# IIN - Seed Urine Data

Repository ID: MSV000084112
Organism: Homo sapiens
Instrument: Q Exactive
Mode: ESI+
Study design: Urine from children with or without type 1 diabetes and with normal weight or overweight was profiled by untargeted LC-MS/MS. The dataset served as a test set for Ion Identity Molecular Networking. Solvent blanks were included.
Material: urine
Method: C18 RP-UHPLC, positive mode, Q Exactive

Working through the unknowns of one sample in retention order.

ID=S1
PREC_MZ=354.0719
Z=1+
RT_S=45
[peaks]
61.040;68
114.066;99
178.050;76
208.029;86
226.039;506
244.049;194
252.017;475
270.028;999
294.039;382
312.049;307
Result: Low-mass fragments fit 114.066 C4H8N3O+. Tentative formulas, best first: C9H18N5O6P2+ (98% of fragment height).

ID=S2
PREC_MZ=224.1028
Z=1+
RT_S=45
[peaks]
61.040;573
84.960;168
114.066;365 C4H8N3O+
120.081;215 C8H10N+
160.112;368
163.002;291
178.098;748 C9H12N3O+ (CH2O2 lost)
178.122;441
201.007;153
224.104;999 C10H14N3O3+ (precursor)
Result: Ion C10H14N3O3+, likely [M+H]+ of C10H13N3O3; structure open.
Ranked candidates for C10H13N3O3 [M+H]+: N-amidino-tyrosine, N=C(N)NC(Cc1ccc(O)cc1)C(=O)O (0.13); none of these (0.87)

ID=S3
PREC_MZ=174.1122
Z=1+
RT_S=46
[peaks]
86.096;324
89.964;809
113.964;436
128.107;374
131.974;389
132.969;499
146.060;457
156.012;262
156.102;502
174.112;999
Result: Ion C8H16NO3+, likely [M+H]+ of C8H15NO3; structure open.

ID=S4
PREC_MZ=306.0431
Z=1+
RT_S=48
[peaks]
86.096;92 C5H12N+
87.100;48
152.032;178 C5H7NNaO3+
162.022;82 C5H8NO3S+
177.001;98 C4H10NaO2S2+
184.004;183 C5H7NNaO3S+
218.028;87 C6H13NNaO2S2+ (C3H4O3 lost)
219.012;65 C6H12NaO3S2+ (C3H5NO2 lost)
264.033;178 C7H15NNaO4S2+ (C2H2O lost)
306.043;999 C9H17NNaO5S2+ (precursor)
Result: Tentative composition C9H17NNaO5S2+. Another ion of the same compound would help confirm this.

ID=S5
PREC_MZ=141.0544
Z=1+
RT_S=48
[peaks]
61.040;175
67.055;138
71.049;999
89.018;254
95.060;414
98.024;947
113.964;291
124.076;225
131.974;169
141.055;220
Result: Tentative composition C7H9O3+. Some main peaks are unassigned, so the spectrum may be mixed.

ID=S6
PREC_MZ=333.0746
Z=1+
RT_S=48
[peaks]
86.096;67 C5H12N+
100.039;53 C4H6NO2+
141.012;788 C5H5N2OS+
169.007;999 C6H5N2O2S+
175.087;68 C10H11N2O+
186.021;59 C7H8NO3S+
201.033;594 C7H9N2O3S+
221.092;63 C11H13N2O3+
248.975;85
273.017;145 C9H9N2O6S+ (C3H8O lost)
Result: [M+H]+ of C12H16N2O7S; a weak lead is COC(=O)Cc1cn(C2OC(CO)C(O)C2O)c(=S)[nH]c1=O or something close to it.
Ranked candidates: COC(=O)Cc1cn(C2OC(CO)C(O)C2O)c(=S)[nH]c1=O as [M+H]+ (0.38); COC(=O)Cc1cn(C2OC(CO)C(O)C2O)c(=O)[nH]c1=S as [M+H]+ (0.07); COC(=O)CSc1[nH]c(=O)cc[n+]1C1OC(CO)C(O)C1O as [M+H]+ (0.04); none of these (0.51)

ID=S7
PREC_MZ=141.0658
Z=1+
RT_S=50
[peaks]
67.055;156 C5H7+ (CH2N2O2 lost)
71.049;999 C4H7O+ (C2H2N2O lost)
72.081;139
89.018;217
95.060;316 C5H7N2+ (CH2O2 lost)
98.024;721 C4H4NO2+ (C2H5N lost)
113.964;272
124.076;189
131.974;142
141.066;642 C6H9N2O2+ (precursor)
Result: Ion C6H9N2O2+, likely [M+H]+ of C6H8N2O2; structure open.

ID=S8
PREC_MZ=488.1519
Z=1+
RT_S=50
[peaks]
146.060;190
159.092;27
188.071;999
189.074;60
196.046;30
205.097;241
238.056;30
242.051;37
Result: Unassigned.

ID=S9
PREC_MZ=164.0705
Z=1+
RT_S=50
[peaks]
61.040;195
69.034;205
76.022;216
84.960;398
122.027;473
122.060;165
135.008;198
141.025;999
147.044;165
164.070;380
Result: Composition C9H10NO2+; not identified further. This scan alone may not settle the call. Some main peaks are unassigned, so the spectrum may be mixed.

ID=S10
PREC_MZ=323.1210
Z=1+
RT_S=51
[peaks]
61.040;140
72.081;80 C4H10N+
151.048;61 C5H8N2NaO2+
152.032;91 C5H7NNaO3+
169.059;80 C5H10N2NaO3+
176.068;55 C8H11NNaO2+
195.062;72 C8H12NaO4+
219.072;68
306.094;193 C13H17NNaO6+ (NH3 lost)
323.121;999 C13H20N2NaO6+ (precursor)
Result: Ion C13H20N2NaO6+, likely [M+Na]+ of C13H20N2O6; structure open.

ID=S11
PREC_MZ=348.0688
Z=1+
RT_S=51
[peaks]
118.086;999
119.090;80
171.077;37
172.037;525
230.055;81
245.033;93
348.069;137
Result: Tentative composition C14H15NNaO8+. This scan alone may not settle the call.

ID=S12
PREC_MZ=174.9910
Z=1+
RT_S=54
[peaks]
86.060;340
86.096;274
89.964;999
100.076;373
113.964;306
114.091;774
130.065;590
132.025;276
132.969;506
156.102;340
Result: Reads as inorganic or metal-containing ion. This scan alone may not settle the call.

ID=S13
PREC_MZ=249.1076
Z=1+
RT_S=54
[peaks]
61.040;911
111.044;159 C6H7O2+
119.016;103
129.055;999 C6H9O3+
135.044;88 C8H7O2+
144.048;214
162.058;92
171.065;224 C8H11O4+ (CH6N2O2 lost)
189.076;160 C8H13O5+ (CH4N2O lost)
204.069;123
Result: Ion C9H17N2O6+, likely [M+H]+ of C9H16N2O6; structure open.

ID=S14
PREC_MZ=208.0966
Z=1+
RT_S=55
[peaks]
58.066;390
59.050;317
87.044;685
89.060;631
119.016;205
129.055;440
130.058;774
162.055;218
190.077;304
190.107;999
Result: Ion C11H14NO3+, likely [M+H]+ of C11H13NO3; structure open.

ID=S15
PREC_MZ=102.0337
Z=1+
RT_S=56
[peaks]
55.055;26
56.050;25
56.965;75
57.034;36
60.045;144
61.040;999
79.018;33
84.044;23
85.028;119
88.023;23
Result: Not annotated.

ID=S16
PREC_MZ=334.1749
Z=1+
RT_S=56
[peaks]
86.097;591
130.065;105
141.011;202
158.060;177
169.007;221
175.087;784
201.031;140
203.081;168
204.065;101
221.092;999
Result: Likely calcium adduct ion: CaC11H31N2O5Na+.

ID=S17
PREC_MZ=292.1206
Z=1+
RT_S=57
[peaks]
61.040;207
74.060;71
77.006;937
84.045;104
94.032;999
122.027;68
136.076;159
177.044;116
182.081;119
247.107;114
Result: Low-mass fragments fit 84.045 C4H6NO+, 74.060 C3H8NO+. Tentative formulas, best first: C12H22NO5S+ (62% of fragment height).

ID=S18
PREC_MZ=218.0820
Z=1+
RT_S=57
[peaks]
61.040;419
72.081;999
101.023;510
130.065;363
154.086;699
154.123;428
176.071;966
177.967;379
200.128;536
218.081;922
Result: Tentative composition C12H12NO3+. This scan alone may not settle the call.

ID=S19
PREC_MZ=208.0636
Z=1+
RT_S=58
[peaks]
58.066;283 C3H8N+
87.044;180 C4H7O2+
119.016;999 C4H7O2S+ (C3H7NO2 lost)
130.058;175
149.060;122
162.055;171
179.053;134
190.107;755
191.037;197 C7H11O4S+ (NH3 lost)
191.117;115
Result: Ion C7H14NO4S+, likely [M+H]+ of C7H13NO4S; structure open.
Ranked candidates for C7H13NO4S [M+H]+: Isobuteine, CC(CSCC(N)C(=O)O)C(=O)O (0.07); 2-[2-(carboxymethylsulfanyl)ethylamino]propanoic acid, CC(NCCSCC(=O)O)C(=O)O (0.03); none of these (0.90)

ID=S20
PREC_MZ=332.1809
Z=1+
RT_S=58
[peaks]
72.081;550 C4H10N+
118.086;61 C5H12NO2+
141.012;101
141.102;92 C7H13N2O+
169.006;124
170.081;62 C8H12NO3+
187.108;999 C8H15N2O3+
201.033;78
215.103;147 C9H15N2O4+
215.139;111 C10H19N2O3+
Result: [M+H]+ of C14H25N3O6; a weak lead is Asp-Val-Val, CC(C)C(NC(=O)C(NC(=O)C(N)CC(=O)O)C(C)C)C(=O)O or something close to it.
Ranked candidates for C14H25N3O6 [M+H]+: Asp-Val-Val, CC(C)C(NC(=O)C(NC(=O)C(N)CC(=O)O)C(C)C)C(=O)O (0.15); Val-Asp-Val, CC(C)C(N)C(=O)NC(CC(=O)O)C(=O)NC(C(=O)O)C(C)C (0.03); none of these (0.82)

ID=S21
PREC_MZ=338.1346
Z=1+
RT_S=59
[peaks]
81.070;134 C6H9+
85.065;228 C5H9O+
109.065;151 C7H9O+
120.081;789 C8H10N+
127.050;129 C5H7N2O2+
127.075;999 C7H11O2+
145.061;133 C5H9N2O3+
162.055;149 C9H8NO2+
166.086;473 C9H12NO2+
235.108;215 C12H15N2O3+
Result: [M+H]+ of C15H19N3O6; a weak lead is Asp-Gly-Phe, NC(CC(=O)O)C(=O)NCC(=O)NC(Cc1ccccc1)C(=O)O or something close to it.
Ranked candidates for C15H19N3O6 [M+H]+: Asp-Gly-Phe, NC(CC(=O)O)C(=O)NCC(=O)NC(Cc1ccccc1)C(=O)O (0.22); none of these (0.78)

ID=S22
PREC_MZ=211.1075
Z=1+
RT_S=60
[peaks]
70.065;267 C4H8N+
86.060;116 C4H8NO+
98.060;42 C5H8NO+
111.044;17 C6H7O2+
114.055;73 C5H8NO2+ (C5H7NO lost)
150.936;37
164.082;17
168.946;99
194.095;15
211.108;999 C10H15N2O3+ (precursor)
Result: [M+H]+ of C10H14N2O3; a weak lead is Cyclic-Pro-hyp, O=C1C2CC(O)CN2C(=O)C2CCCN12 or something close to it.
Ranked candidates for C10H14N2O3 [M+H]+: Cyclic-Pro-hyp, O=C1C2CC(O)CN2C(=O)C2CCCN12 (0.61); none of these (0.39)

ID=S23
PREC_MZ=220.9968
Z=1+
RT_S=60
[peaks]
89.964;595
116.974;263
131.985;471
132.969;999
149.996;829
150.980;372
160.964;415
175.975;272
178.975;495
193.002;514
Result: Reads as inorganic or metal-containing ion.

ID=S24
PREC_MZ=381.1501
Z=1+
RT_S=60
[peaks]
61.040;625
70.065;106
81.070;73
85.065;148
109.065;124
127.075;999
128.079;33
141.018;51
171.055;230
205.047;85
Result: Low-mass fragments fit 127.075 C7H11O2+, 109.065 C7H9O+, 85.065 C5H9O+, 81.070 C6H9+, 70.065 C4H8N+. Tentative formulas, best first: C15H29N2O5S2+ (87% of fragment height).

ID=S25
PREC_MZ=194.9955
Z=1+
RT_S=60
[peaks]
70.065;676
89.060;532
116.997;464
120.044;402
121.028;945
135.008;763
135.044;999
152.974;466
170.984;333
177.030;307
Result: Likely calcium adduct ion: CaC2H8N4O2Cl+.

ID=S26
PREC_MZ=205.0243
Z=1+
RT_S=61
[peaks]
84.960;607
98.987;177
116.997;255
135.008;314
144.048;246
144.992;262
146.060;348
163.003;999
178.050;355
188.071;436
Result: Likely calcium adduct ion: CaC3H9N4O4+.

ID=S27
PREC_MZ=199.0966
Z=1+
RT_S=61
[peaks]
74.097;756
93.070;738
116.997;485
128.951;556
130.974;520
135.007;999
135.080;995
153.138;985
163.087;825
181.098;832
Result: Losses from the precursor: CH2O2 + H2O to 135.080. Low-mass fragments fit 135.080 C9H11O+, 93.070 C7H9+.

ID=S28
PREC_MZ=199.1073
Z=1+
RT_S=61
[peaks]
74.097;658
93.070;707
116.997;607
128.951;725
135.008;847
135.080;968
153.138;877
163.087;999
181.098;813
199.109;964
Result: Tentative composition C9H15N2O3+. This scan alone may not settle the call.

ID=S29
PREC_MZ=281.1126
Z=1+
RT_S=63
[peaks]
70.029;291 C3H4NO+
74.024;85 C2H4NO2+
88.039;31
120.081;999 C8H10N+
121.084;41
166.086;400 C9H12NO2+
189.102;40
218.081;35
235.108;331 C12H15N2O3+ (CH2O2 lost)
281.113;96 C13H17N2O5+ (precursor)
Result: [M+H]+ of C13H16N2O5; best candidate, uncertain: beta-aspartyl-phenylalanine, NC(CC(=O)NC(Cc1ccccc1)C(=O)O)C(=O)O.
Ranked candidates for C13H16N2O5 [M+H]+: beta-aspartyl-phenylalanine, NC(CC(=O)NC(Cc1ccccc1)C(=O)O)C(=O)O (0.62); Asp-Phe, NC(CC(=O)O)C(=O)NC(Cc1ccccc1)C(=O)O (0.05); none of these (0.33)

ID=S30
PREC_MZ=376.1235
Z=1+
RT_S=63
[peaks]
86.097;246
137.060;728 C8H9O2+
141.018;480 C6H5O4+
149.060;227 C9H9O2+
165.091;999 C10H13O2+
183.065;234 C9H11O4+
217.082;312
305.156;235
317.121;483
333.152;230
Result: Tentative composition C15H22NO10+. Likely class: Organooxygen compounds.
